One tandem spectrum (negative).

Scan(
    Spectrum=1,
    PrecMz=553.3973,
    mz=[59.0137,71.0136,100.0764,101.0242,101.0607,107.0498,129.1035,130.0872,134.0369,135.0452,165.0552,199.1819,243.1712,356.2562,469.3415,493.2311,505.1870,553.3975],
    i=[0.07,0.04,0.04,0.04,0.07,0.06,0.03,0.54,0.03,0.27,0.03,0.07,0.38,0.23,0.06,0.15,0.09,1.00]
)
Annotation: Likely formula C29H54N4O6 ([M-H]-, ion C29H53N4O6-). Energy setting: 27.5.
Annotated peaks: 553.3975 precursor; 469.3415 C24H45N4O5- (C5H8O lost); 356.2562 C18H34N3O4-; 243.1712 C12H23N2O3-; 199.1819 C11H23N2O-; 165.0552 C9H9O3-; 135.0452 C8H7O2-; 134.0369 C6H4N3O-; 130.0872 C6H12NO2-; 129.1035 C6H13N2O-; 107.0498 C7H7O-; 101.0607 C5H9O2-; 101.0242 C4H5O3-; 100.0764 C5H10NO-; 71.0136 C3H3O2-; 59.0137 C2H3O2-
Structure candidates for C29H54N4O6 [M-H]-, most likely first: CCCCCCCCC(=O)NCC(=O)NC(C(=O)NC(C(=O)NC(C(=O)O)C(C)CC)C(C)CC)C(C)CC (in silico) 0.11; CCCC(NC(=O)C(CC(C)C)N(C)C(=O)C(C(C)C)N(C)C(=O)C(CC(C)C)N(C)C(=O)C(C)C)C(=O)O 0.06; none of these 0.83

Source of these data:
Study organism: Selaginella moellendorffii
Instrument: Q Exactive
Study: Reference metabolome of Selaginella moellendorffii, several tissues, redundant spectra removed
